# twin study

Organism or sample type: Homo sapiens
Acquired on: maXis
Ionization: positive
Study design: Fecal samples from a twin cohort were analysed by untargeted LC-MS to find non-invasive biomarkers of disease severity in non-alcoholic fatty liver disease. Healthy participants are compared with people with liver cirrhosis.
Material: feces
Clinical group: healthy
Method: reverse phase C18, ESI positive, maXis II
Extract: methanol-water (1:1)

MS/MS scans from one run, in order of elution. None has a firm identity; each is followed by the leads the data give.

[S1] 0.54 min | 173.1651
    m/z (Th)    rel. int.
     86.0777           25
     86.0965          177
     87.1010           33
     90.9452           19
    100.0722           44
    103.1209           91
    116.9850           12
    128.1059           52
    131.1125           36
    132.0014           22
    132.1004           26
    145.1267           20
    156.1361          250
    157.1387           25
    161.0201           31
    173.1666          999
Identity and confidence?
Mass differences fit C2H7N to 128.1059. By mass alone: 86.0965 C5H12N+. Often a marker: 86.0965 (leucine or isoleucine immonium); isomers are possible. Ranked ion formulas (unconfirmed): C9H21N2O+ 0.83. The first would be C9H20N2O as [M+H]+. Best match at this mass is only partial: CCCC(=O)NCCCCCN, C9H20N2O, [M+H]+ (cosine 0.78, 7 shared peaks).

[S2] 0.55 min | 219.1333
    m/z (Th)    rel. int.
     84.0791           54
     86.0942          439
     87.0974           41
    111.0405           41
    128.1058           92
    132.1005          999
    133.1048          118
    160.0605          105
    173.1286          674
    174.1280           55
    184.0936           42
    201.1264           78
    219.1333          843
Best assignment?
Mass differences fit C3H9N to 160.0605. [M+H]+ of C9H18N2O4; a weak lead is Serylleucine, CC(C)CC(NC(=O)C(N)CO)C(=O)O or something close to it. Likely class: Carboxylic acids and derivatives. A better scan would help confirm this.
Chance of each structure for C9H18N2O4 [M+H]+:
  Serylleucine, CC(C)CC(NC(=O)C(N)CO)C(=O)O (0.33)
  CC(C)CC(NC(=O)C(O)CN)C(=O)O (0.06)
  something else (0.61)

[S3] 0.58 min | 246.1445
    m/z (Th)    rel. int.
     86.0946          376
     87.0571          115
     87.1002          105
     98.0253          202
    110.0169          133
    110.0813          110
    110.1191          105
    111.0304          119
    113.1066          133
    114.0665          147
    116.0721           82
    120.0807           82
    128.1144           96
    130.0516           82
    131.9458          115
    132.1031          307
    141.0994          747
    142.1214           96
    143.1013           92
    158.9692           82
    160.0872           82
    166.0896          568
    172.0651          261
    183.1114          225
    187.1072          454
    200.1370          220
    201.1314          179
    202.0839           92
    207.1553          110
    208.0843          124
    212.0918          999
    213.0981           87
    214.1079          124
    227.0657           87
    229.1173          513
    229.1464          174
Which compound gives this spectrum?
Mass differences fit NH3 to 229.1173, CH2O2 to 200.1370. C10H20N3O4+; most likely C10H19N3O4 as [M+H]+. No structure assigned.

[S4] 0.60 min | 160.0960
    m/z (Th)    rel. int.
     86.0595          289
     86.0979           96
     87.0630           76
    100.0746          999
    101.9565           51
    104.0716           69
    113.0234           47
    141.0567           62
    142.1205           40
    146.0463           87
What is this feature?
Mass differences fit C2H4O2 to 100.0746. C7H14NO3+; most likely C7H13NO3 as [M+H]+. No structure assigned. A better scan would help confirm this.
Chance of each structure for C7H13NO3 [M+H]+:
  C2:0 N-Acyl 5-aminovaleric acid, CC(=O)NCCCCC(=O)O (0.48)
  something else (0.52)

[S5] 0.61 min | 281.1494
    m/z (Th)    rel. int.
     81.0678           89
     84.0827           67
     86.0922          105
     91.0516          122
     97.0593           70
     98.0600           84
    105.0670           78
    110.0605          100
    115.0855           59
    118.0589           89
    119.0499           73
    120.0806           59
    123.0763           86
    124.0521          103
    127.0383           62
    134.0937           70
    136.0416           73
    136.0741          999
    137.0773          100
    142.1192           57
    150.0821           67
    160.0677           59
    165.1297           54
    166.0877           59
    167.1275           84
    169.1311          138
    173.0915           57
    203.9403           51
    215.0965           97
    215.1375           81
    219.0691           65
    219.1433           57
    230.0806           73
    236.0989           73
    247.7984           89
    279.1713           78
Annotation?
[M+H]+ of C14H20N2O4; a weak lead is Tyrosyl-Valine, CC(C)C(NC(=O)C(N)Cc1ccc(O)cc1)C(=O)O or something close to it.
Chance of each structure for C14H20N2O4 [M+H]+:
  Tyrosyl-Valine, CC(C)C(NC(=O)C(N)Cc1ccc(O)cc1)C(=O)O (0.09)
  CCCC(NC(=O)C(N)Cc1ccc(O)cc1)C(=O)O (in silico) (0.04)
  something else (0.87)

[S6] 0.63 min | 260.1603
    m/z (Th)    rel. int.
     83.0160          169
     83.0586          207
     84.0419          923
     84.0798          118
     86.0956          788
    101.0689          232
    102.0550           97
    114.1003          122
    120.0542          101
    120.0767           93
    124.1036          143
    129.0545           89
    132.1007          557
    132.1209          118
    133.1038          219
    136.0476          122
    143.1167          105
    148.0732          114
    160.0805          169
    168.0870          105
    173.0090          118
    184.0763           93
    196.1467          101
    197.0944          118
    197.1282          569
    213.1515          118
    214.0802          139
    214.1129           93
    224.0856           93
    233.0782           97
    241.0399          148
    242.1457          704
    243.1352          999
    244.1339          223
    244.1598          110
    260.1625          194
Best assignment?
C11H22N3O4+; most likely C11H21N3O4 as [M+H]+. No structure assigned.

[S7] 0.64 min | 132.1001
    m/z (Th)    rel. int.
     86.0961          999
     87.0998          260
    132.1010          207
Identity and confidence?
[M+H]+ of C6H13NO2; a weak lead is Leucine, CC(C)CC(N)C(=O)O or something close to it. Likely class: Carboxylic acids and derivatives.
Chance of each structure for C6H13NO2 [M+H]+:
  Leucine, CC(C)CC(N)C(=O)O (0.58)
  Isoleucine, CCC(C)C(N)C(=O)O (0.07)
  something else (0.35)

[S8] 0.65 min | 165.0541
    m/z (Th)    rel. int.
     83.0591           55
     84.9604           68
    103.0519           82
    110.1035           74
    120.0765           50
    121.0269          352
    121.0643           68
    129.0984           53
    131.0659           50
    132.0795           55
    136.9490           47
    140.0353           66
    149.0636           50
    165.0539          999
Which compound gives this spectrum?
Mass differences fit CO2 to 121.0643. Composition C9H9O3+; not identified further.

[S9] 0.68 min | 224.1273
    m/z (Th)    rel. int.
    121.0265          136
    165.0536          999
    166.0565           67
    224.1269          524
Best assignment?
Mass differences fit C3H9N to 165.0536. C12H18NO3+; most likely C12H18NO3 as [M]+. No structure assigned.
Chance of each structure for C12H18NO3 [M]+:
  4-Hydroxybenzoylcholine, C[N+](C)(C)CCOC(=O)c1ccc(O)cc1 (0.32)
  something else (0.68)

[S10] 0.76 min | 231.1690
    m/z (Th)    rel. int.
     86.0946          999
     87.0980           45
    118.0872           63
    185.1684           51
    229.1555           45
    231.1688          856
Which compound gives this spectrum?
C11H23N2O3+; most likely C11H22N2O3 as [M+H]+. No structure assigned. Likely class: Carboxylic acids and derivatives. A better scan would help confirm this.
Chance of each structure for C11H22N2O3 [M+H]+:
  CCCCNCC(=O)NC(C(=O)O)C(C)C (0.30)
  Leucylvaline, CC(C)CC(N)C(=O)NC(C(=O)O)C(C)C (0.11)
  H-Ile-Val-OH, CCC(C)C(N)C(=O)NC(C(=O)O)C(C)C (0.06)
  Valylleucine, CC(C)CC(NC(=O)C(N)C(C)C)C(=O)O (0.04)
  something else (0.49)

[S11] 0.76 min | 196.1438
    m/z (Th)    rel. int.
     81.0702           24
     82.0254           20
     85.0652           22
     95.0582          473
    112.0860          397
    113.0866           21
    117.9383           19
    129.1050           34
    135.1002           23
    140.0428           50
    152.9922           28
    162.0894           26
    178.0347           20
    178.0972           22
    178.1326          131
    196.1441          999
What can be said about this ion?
Mass differences fit H2O to 178.1326. C10H18N3O+; most likely C10H17N3O as [M+H]+. No structure assigned. A better scan would help confirm this.
Chance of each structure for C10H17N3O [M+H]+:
  N-[2-(1H-imidazol-4-yl)ethyl]-3-methylbutanamide, CC(C)CC(=O)NCCc1c[nH]cn1 (0.13)
  N-[2-(1H-imidazol-5-yl)ethyl]pentanamide, CCCCC(=O)NCCc1cnc[nH]1 (in silico) (0.03)
  something else (0.84)

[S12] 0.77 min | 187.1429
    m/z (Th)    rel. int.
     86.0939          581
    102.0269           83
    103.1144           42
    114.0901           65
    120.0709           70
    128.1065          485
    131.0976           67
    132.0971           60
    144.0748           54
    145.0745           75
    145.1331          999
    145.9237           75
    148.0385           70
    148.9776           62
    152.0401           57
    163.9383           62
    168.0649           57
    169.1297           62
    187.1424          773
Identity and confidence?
[M+H]+ of C9H18N2O2; best candidate, uncertain: N-(5-acetamidopentyl)acetamide, CC(=O)NCCCCCNC(C)=O. Likely class: Carboxylic acids and derivatives. A better scan would help confirm this.
Chance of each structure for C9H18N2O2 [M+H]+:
  N-(5-acetamidopentyl)acetamide, CC(=O)NCCCCCNC(C)=O (0.65)
  something else (0.35)

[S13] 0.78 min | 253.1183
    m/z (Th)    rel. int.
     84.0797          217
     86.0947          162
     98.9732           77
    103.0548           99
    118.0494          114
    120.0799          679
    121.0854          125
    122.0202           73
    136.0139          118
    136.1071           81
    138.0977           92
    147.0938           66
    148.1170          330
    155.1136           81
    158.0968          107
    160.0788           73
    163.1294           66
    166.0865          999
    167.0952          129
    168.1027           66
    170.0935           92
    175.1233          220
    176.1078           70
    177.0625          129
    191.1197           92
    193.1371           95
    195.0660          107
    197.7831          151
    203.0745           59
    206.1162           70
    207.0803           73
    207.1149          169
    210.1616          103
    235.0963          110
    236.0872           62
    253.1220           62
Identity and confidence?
[M+H]+ of C12H16N2O4; a weak lead is Ser-phe, NC(CO)C(=O)NC(Cc1ccccc1)C(=O)O or something close to it. Likely class: Carboxylic acids and derivatives.
Chance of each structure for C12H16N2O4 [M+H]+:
  Ser-phe, NC(CO)C(=O)NC(Cc1ccccc1)C(=O)O (0.20)
  H-Phe-Ser-OH, NC(Cc1ccccc1)C(=O)NC(CO)C(=O)O (0.04)
  something else (0.76)

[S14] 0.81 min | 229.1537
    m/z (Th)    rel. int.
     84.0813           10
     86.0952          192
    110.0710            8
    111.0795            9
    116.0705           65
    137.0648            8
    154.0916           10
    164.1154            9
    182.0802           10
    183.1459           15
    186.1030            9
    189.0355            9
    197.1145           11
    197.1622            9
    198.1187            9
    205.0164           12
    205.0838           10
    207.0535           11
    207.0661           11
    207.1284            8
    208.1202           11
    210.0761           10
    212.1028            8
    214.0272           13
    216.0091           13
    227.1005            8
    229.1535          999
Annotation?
C11H21N2O3+; most likely C11H20N2O3 as [M+H]+. No structure assigned.

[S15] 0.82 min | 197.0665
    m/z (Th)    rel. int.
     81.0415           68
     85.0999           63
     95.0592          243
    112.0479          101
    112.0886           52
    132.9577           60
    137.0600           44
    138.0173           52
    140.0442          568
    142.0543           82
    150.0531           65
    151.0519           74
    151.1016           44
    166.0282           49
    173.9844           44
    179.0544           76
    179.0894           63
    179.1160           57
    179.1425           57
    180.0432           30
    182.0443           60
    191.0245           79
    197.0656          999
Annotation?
Mass differences fit H2O to 179.0544. [M+H]+ of C7H8N4O3; best candidate, uncertain: 1,7-dimethyluric acid, Cn1c(=O)[nH]c2[nH]c(=O)n(C)c2c1=O. Likely class: Imidazopyrimidines.
Chance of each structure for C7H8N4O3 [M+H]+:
  1,7-dimethyluric acid, Cn1c(=O)[nH]c2[nH]c(=O)n(C)c2c1=O (0.67)
  1,9-dimethyluric acid, Cn1c(=O)[nH]c2c([nH]c(=O)n2C)c1=O (0.12)
  something else (0.21)
